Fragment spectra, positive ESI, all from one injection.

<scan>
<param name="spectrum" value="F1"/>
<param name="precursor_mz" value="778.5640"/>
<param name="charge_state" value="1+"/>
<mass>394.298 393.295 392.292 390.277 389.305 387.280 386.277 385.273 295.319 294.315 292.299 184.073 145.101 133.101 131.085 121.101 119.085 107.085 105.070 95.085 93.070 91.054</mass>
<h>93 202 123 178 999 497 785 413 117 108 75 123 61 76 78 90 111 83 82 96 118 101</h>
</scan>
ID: Fragments with one fitting formula: 145.101 C11H13+, 133.101 C10H13+, 131.085 C10H11+, 121.101 C9H13+, 119.085 C9H11+, 107.085 C8H11+, 105.070 C8H9+, 95.085 C7H11+, 93.070 C7H9+, 91.054 C7H7+. Eluted at 3451 s.

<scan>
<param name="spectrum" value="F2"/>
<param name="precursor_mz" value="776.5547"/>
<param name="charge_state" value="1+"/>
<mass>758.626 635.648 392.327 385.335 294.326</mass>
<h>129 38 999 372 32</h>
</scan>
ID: A weak lead: PE 40:5, C45H80NO8P, [M+H-H2O]+. This scan alone may not settle the call. Eluted at 3469 s.
Peak formulas, by exact mass: 385.335 C26H43NO+•; 392.327 C21H47NO3P+

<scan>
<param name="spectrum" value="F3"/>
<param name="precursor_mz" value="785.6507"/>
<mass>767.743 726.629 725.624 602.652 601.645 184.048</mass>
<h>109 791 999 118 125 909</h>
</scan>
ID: Ion formula probably C45H90N2O6P+. This scan alone may not settle the call. Eluted at 3476 s.

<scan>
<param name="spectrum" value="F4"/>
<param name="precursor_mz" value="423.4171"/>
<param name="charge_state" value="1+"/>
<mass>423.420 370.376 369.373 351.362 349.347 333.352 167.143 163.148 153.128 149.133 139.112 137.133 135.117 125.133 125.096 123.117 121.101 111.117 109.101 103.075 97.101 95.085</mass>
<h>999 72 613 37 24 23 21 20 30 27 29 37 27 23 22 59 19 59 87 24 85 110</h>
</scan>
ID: Tentative formulas, best first: C28H55O2+, score 0.82. The first would be C28H54O2 as [M+H]+. Assuming C28H55O2+: fragments: 369.373 C24H49O2+, 351.362 C24H47O+, 153.128 C10H17O+, 149.133 C11H17+, 139.112 C9H15O+, 137.133 C10H17+, 135.117 C10H15+, 123.117 C9H15+, 111.117 C8H15+, 109.101 C8H13+, 97.101 C7H13+, 95.085 C7H11+. Eluted at 3477 s.

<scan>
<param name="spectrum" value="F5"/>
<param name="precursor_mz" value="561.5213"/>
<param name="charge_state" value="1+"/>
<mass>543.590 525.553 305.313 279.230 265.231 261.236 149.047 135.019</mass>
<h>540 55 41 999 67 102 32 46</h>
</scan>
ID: Ion formula probably C37H69O3+. This scan alone may not settle the call. Eluted at 3456 s.

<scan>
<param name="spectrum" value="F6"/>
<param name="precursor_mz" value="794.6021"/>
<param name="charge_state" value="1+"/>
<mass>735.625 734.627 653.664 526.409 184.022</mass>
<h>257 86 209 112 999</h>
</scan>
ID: Ion formula probably C46H85NO7P+. This scan alone may not settle the call. Some main peaks are unassigned, so the spectrum may be mixed. Eluted at 3455 s.

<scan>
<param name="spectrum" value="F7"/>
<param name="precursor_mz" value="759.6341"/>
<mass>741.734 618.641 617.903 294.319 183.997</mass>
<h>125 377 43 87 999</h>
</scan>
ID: Ion formula probably C43H88N2O6P+. This scan alone may not settle the call. Some main peaks are unassigned, so the spectrum may be mixed. Eluted at 3467 s.

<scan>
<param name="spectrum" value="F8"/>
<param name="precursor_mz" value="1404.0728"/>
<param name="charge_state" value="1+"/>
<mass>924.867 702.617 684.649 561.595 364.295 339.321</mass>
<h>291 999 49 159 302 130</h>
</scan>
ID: Ion formula probably C78H153N2O14P2+. Another ion of the same compound would help confirm this. Some main peaks are unassigned, so the spectrum may be mixed. Eluted at 3456 s.

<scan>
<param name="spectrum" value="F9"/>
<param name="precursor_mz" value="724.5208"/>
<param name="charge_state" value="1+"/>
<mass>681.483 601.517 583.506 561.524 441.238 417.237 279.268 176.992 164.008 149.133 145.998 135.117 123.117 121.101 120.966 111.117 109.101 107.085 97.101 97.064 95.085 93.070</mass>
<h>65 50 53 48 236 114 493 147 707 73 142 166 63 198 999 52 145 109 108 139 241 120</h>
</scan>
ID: The ion is C39H76NNaO7P+. Eluted at 3459 s.
Peak formulas, by exact mass: 93.070 C7H9+; 95.085 C7H11+; 97.064 C6H9O+; 97.101 C7H13+; 107.085 C8H11+; 109.101 C8H13+; 111.117 C8H15+; 121.101 C9H13+; 123.117 C9H15+; 135.117 C10H15+; 145.998 C2H6NNaO3P+; 149.133 C11H17+; 164.008 C2H8NNaO4P+; 176.992 C3H7NaO5P+; 279.268 C19H35O+; 417.237 C19H39NaO6P+; 441.238 C21H39NaO6P+; 583.506 C37H68NaO3+; 601.517 C37H70NaO4+; 681.483 C37H71NaO7P+

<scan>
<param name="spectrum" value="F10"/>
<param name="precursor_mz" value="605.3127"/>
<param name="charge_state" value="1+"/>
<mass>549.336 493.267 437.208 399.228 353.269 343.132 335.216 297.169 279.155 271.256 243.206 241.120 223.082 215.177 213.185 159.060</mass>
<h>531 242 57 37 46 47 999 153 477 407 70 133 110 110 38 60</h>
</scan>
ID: The ion is C33H51O6P2+. This scan alone may not settle the call. Eluted at 3470 s.

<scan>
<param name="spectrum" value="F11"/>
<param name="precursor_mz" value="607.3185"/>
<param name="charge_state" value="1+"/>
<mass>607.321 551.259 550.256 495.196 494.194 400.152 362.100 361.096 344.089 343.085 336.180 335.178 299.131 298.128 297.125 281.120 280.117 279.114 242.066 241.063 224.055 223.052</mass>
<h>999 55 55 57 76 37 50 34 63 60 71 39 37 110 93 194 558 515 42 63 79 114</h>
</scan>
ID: Ion formula probably C33H51O6P2+. What was isolated is the M+2 isotope of that ion. Eluted at 3473 s.

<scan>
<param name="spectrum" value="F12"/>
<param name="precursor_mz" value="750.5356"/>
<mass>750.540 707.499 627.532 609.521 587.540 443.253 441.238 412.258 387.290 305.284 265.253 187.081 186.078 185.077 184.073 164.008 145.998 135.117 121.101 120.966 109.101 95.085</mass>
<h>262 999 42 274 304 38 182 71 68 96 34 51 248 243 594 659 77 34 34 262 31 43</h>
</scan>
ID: Ion formula probably C41H78NNaO7P+. This scan alone may not settle the call. Eluted at 3475 s.
Peak formulas, by exact mass: 95.085 C7H11+; 145.998 C2H6NNaO3P+; 164.008 C2H8NNaO4P+; 305.284 C21H37O+; 387.290 C25H39O3+; 412.258 C20H40NNaO4P+; 441.238 C21H39NaO6P+; 587.540 C39H71O3+; 609.521 C39H70NaO3+; 627.532 C39H72NaO4+; 707.499 C39H73NaO7P+; 750.540 C41H78NNaO7P+ (precursor)

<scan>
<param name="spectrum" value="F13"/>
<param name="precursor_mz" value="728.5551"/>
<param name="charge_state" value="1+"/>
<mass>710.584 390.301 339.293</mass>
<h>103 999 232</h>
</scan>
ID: A weak lead: PE 36:1, C41H80NO8P, [M+H-H2O]+. This scan alone may not settle the call. Eluted at 3466 s.
Peak formulas, by exact mass: 339.293 C24H37N+•; 390.301 C24H40NO3+

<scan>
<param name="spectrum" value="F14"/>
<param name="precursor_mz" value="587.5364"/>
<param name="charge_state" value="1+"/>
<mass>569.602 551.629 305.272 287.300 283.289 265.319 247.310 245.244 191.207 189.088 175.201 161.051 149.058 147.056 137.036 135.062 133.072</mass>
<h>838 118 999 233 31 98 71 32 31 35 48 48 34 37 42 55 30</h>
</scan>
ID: Ion formula probably C39H71O3+. This scan alone may not settle the call. Some main peaks are unassigned, so the spectrum may be mixed. Eluted at 3475 s.

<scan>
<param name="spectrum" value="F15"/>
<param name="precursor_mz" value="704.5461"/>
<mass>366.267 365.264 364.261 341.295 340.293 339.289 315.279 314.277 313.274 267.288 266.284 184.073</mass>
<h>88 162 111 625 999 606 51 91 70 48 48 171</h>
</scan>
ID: Ion formula probably C39H77NO7P+. Class: Glycerophospholipids. What was isolated is the M+2 isotope of that ion. Eluted at 3452 s.

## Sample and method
Organism or sample type: Homo sapiens
Mass spectrometer: LTQ Orbitrap Velos
Sample: material: Calu-3 2B4 cells; treatment: MERS-CoV delta35 mutant infection; time: 7 hours; method: lipidomics, positive mode
Dataset: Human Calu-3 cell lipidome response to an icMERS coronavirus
